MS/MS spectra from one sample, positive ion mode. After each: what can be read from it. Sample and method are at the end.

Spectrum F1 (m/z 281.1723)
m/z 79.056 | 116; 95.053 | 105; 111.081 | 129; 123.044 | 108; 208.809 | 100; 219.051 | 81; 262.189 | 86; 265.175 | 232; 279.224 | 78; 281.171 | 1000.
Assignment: Fragments with one fitting formula: 111.081 C7H11O+. Formula: undetermined. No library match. Retention time: 207 s.

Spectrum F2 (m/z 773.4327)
m/z 693.478 | 1000 (C34H70NaO12+ (SO3 lost)); 694.479 | 322; 695.477 | 64; 769.482 | 148; 770.484 | 65.
Assignment: Ion formula probably C34H70NaO15S+. Another ion of the same compound would help confirm this. Retention time: 228 s.

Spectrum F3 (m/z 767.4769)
m/z 89.060 | 7 (C4H9O2+); 133.086 | 7 (C6H13O3+); 199.168 | 32 (C12H23O2+); 200.173 | 21; 595.329 | 8 (C26H52NaO13+ (C10H20O2 lost)); 688.522 | 13; 693.476 | 6; 763.532 | 11; 764.526 | 13; 767.477 | 1000 (C36H72NaO15+ precursor).
Assignment: Tentatively CCCCCCCCCC(=O)OCCOCCOCCOCCOCCOCCOCCOCCOCCOCCOCCOCCOCCO (C36H72O15, [M+Na]+). Retention time: 229 s.
Candidates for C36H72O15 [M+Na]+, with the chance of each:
CCCCCCCCCC(=O)OCCOCCOCCOCCOCCOCCOCCOCCOCCOCCOCCOCCOCCO (52%)
not listed (48%)

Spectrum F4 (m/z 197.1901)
m/z 81.071 | 80; 83.086 | 77; 95.085 | 62 (C7H11+ (C6H14O lost)); 109.101 | 53 (C8H13+ (C5H12O lost)); 123.114 | 50; 141.127 | 594 (C9H17O+ (C4H8 lost)); 142.134 | 33; 179.175 | 38; 197.191 | 1000 (C13H25O+ precursor).
Assignment: Ion formula probably C13H25O+. This spectrum alone may not be enough to confirm it. Retention time: 239 s.

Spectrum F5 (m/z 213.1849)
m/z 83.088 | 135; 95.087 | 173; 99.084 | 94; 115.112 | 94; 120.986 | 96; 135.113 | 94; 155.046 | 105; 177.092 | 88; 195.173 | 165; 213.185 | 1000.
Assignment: Ion formula probably C13H25O2+. Retention time: 257 s.

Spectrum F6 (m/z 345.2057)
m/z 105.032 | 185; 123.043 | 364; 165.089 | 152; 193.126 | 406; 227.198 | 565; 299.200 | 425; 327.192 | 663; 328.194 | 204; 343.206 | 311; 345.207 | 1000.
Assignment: The ion is C21H29O4+. Much of the strong signal is not assigned to this ion. Retention time: 285 s.

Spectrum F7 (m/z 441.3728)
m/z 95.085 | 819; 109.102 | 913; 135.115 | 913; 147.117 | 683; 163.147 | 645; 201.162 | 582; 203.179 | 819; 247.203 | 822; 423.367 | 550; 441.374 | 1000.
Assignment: The ion is C30H49O2+. Retention time: 326 s.

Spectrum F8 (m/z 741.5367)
m/z 89.060 | 86 (C4H9O2+); 133.086 | 111 (C6H13O3+); 177.112 | 55 (C8H17O4+); 283.263 | 1000 (C18H35O2+); 284.267 | 183.
Assignment: Likely CCCCCCCCCCCCCCCC(=O)OCCOCCOCCOCCOCCOCCOCCOCCOCCOCCOCCO or a close isomer (C38H76O13, [M+H]+). Retention time: 337 s.
Candidates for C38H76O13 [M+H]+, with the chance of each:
CCCCCCCCCCCCCCCC(=O)OCCOCCOCCOCCOCCOCCOCCOCCOCCOCCOCCO (74%)
not listed (26%)

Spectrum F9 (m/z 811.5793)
m/z 133.086 | 42 (C6H13O3+); 171.138 | 979 (C10H19O2+); 172.141 | 109; 227.201 | 1000 (C14H27O2+); 228.205 | 142; 311.295 | 298 (C20H39O2+); 312.298 | 61.
Assignment: Likely CCCCCCCCCCCC(=O)OCCOCCOCCOCCOCCOCCOCCOCCOCCOCCOCCOC(=O)CCCCCCC or a close isomer (C42H82O14, [M+H]+). Retention time: 367 s.
Candidates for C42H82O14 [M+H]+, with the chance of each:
CCCCCCCCCCCC(=O)OCCOCCOCCOCCOCCOCCOCCOCCOCCOCCOCCOC(=O)CCCCCCC (72%)
CCCCCCCCCCCC(=O)OCCOCCOCCOCCOCCOCCOCCOCCOCCOCCOCCOC(=O)C(CC)CCCC (8%)
not listed (20%)

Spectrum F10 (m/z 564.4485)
m/z 171.138 | 847 (C10H19O2+); 172.140 | 52; 227.200 | 1000 (C14H27O2+); 228.202 | 116; 564.456 | 56.
Assignment: Tentatively CCCCCCCCCCCC(=O)OCCOCCOCCOCCOCCOC(=O)CCCCCCC or a related isomer (C30H58O8, [M+NH4]+). Retention time: 413 s.
Candidates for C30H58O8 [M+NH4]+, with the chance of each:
CCCCCCCCCCCC(=O)OCCOCCOCCOCCOCCOC(=O)CCCCCCC (41%)
CCCCCCCCCCCC(=O)OCCOCCOCCOCCOCCOC(=O)C(CC)CCCC (7%)
not listed (52%)

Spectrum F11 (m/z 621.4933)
m/z 89.060 | 52; 339.326 | 1000 (C22H43O2+); 340.329 | 213; 540.010 | 59.
Assignment: Ion C34H69O9+, likely [M+H]+ of C34H68O9; structure open. A better scan would help confirm this. Retention time: 430 s.
Candidates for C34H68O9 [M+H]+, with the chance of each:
CCCCCCCCCCCCCCCCCCCC(=O)OCCOCCOCCOCCOCCOCCOCCO (in silico) (15%)
not listed (85%)

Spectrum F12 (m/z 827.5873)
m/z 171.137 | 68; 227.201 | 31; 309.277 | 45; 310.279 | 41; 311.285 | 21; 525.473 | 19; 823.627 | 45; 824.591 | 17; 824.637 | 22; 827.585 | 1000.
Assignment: Formula: undetermined. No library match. Retention time: 451 s.

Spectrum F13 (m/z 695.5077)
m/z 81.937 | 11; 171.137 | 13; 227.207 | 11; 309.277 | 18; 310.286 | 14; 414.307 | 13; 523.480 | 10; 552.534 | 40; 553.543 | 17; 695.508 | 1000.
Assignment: Formula: undetermined. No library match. Retention time: 472 s.

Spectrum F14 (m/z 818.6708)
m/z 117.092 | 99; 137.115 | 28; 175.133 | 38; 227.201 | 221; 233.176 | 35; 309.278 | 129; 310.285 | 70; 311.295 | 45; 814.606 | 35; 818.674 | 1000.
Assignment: Fragments with one fitting formula: 117.092 C6H13O2+. Formula: undetermined. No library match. Retention time: 518 s.

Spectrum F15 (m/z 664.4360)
m/z 109.102 | 251; 120.045 | 889; 123.118 | 262; 138.055 | 821 (C7H8NO2+); 189.163 | 273 (C14H21+); 203.179 | 249 (C15H23+); 405.349 | 838 (C30H45+); 406.356 | 268; 527.388 | 1000 (C37H51O2+ (C7H7NO2 lost)); 528.394 | 359.
Assignment: Ion C44H58NO4+, likely [M+H]+ of C44H57NO4; structure open. Retention time: 538 s.
Candidates, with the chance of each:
Zucchini factor B, CC1(COC(=O)c2ccccc2)CCC2(C)CCC3(C)C4=CCC5C(C)(CCC(OC(=O)c6ccc(N)cc6)C5(C)C)C4=CCC3(C)C2C1 as [M+H]+ (50%)
7-Epizucchini factor A, CC1(COC(=O)c2ccccc2)CCC2(C)CCC3(C)C4=C(CCC3(C)C2C1)C1(C)CCC(OC(=O)c2ccc(N)cc2)C(C)(C)C1CC4O as [M+H-H2O]+ (5%)
not listed (45%)

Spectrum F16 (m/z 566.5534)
m/z 83.085 | 94 (C6H11+); 254.288 | 89; 266.284 | 173 (C18H36N+); 282.278 | 80 (C18H36NO+); 284.295 | 461 (C18H38NO+); 302.307 | 79; 310.308 | 111 (C20H40NO+); 548.541 | 1000 (C36H70NO2+ (H2O lost)); 549.548 | 228; 566.550 | 443 (C36H72NO3+ precursor).
Assignment: Tentatively the lipid Cer 36:1;O2 (C36H71NO3, [M+H]+). Retention time: 553 s.

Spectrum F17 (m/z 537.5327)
m/z 119.084 | 42; 269.239 | 44; 281.295 | 356 (C18H37N2+); 282.278 | 1000 (C18H36NO+); 283.280 | 184; 284.291 | 57; 299.304 | 416 (C18H39N2O+); 300.299 | 77; 519.524 | 45 (C34H67N2O+ (H2O lost)); 537.536 | 390 (C34H69N2O2+ precursor).
Assignment: Tentatively N-[2-(hexadecanoylamino)ethyl]hexadecanamide, CCCCCCCCCCCCCCCC(=O)NCCNC(=O)CCCCCCCCCCCCCCC or a related isomer (C34H68N2O2, [M+H]+). Class: Fatty Acyls. Retention time: 561 s.
Candidates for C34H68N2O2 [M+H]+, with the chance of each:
N-[2-(hexadecanoylamino)ethyl]hexadecanamide, CCCCCCCCCCCCCCCC(=O)NCCNC(=O)CCCCCCCCCCCCCCC (64%)
not listed (36%)

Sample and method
Species: Homo sapiens
MS platform: maXis
Sample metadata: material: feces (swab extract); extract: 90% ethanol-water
Project: AMG Veg 500 09222016
